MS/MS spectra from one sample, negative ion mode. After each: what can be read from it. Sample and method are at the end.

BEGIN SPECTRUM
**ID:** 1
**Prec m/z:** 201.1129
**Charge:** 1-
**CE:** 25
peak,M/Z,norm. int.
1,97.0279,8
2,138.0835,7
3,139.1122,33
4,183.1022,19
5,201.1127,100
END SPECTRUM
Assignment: Neutral losses: H2O to 183.1022. Tentative composition C10H17O4-. Estimated probability 0.55. Elutes at 21.8 min.

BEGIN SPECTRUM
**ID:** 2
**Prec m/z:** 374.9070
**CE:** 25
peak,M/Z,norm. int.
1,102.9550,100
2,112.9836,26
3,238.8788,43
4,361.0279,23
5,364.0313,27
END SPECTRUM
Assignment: Likely inorganic or metal-containing ion. Estimated probability 0.65. Elutes at 21.8 min.

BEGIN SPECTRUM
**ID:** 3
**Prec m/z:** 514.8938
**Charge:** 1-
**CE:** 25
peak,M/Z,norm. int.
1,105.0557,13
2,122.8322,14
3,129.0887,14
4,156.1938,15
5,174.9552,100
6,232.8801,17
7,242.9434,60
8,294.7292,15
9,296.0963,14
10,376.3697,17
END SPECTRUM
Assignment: Likely inorganic or metal-containing ion. Estimated probability 0.65. Elutes at 21.9 min.

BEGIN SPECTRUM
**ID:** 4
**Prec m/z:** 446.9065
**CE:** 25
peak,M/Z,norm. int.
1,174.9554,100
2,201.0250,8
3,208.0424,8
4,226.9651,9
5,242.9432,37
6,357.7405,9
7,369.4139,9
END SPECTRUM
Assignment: Likely inorganic or metal-containing ion. This scan alone may not settle the call. Estimated probability 0.78. Elutes at 21.9 min.

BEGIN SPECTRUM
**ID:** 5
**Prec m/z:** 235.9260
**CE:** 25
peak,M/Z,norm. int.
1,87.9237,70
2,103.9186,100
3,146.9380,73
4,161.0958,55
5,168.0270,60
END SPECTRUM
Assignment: Likely inorganic or metal-containing ion. Estimated probability 0.65. Elutes at 21.9 min.

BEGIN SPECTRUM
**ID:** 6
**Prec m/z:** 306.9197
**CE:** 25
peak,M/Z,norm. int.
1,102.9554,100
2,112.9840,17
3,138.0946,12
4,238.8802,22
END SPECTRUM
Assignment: Likely inorganic or metal-containing ion. This scan alone may not settle the call. Estimated probability 0.78. Elutes at 21.9 min.

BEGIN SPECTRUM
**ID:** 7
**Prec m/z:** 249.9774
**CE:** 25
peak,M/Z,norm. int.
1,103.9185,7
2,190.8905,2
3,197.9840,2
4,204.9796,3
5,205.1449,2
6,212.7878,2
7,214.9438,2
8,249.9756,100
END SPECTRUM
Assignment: Likely inorganic or metal-containing ion. Estimated probability 0.65. Elutes at 21.9 min.

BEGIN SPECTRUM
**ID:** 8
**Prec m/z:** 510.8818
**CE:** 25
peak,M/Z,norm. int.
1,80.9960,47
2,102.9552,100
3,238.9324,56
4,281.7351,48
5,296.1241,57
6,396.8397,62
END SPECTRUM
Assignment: Likely inorganic or metal-containing ion. Estimated probability 0.65. Elutes at 21.9 min.

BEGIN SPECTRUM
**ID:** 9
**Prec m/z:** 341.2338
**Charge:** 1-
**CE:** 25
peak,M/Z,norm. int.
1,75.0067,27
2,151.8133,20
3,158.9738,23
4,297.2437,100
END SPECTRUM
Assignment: Neutral losses: CO2 to 297.2437. Tentative composition C19H33O5-. Estimated probability 0.88. Elutes at 21.9 min.

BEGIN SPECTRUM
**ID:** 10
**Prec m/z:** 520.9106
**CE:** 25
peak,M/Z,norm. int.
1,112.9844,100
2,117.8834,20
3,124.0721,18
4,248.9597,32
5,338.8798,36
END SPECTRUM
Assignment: Likely inorganic or metal-containing ion. Estimated probability 0.65. Elutes at 21.9 min.

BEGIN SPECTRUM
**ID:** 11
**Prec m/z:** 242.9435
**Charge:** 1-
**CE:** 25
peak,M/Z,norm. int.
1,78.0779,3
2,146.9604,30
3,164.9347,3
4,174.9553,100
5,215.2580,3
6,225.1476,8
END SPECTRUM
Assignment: Likely inorganic or metal-containing ion. This scan alone may not settle the call. Estimated probability 0.78. Elutes at 21.9 min.

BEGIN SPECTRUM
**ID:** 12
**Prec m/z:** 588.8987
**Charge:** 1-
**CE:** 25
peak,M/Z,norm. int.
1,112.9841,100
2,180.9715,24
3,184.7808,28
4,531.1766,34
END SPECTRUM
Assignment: Likely inorganic or metal-containing ion. Estimated probability 0.65. Elutes at 21.9 min.

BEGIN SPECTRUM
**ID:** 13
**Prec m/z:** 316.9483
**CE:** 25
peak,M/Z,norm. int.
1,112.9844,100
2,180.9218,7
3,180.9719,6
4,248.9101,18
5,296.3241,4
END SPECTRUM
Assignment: Likely inorganic or metal-containing ion. Estimated probability 0.80. Elutes at 21.9 min.

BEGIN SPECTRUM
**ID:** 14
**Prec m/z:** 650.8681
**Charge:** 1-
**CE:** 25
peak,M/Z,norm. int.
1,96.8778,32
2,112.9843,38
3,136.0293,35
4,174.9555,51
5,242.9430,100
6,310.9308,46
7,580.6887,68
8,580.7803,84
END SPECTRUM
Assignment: Likely inorganic or metal-containing ion. Estimated probability 0.65. Elutes at 21.9 min.

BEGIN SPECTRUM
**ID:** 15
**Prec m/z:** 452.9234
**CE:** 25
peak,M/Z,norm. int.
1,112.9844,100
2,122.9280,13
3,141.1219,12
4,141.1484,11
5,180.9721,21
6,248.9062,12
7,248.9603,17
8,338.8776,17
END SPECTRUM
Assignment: Likely inorganic or metal-containing ion. Estimated probability 0.80. Elutes at 21.9 min.

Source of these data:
MS platform: Thermo Q Exactive Orbitrap
Study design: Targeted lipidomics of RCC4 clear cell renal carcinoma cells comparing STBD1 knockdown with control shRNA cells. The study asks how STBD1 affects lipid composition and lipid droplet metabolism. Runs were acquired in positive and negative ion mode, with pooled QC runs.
Run details: method: negative ion mode; run type: pooled QC; chromatography: Reversed phase; ACQUITY UPLC CSH C18 (150 x 2.1mm,1.7um); material: Renal cancer cells (RCC4)
Dataset: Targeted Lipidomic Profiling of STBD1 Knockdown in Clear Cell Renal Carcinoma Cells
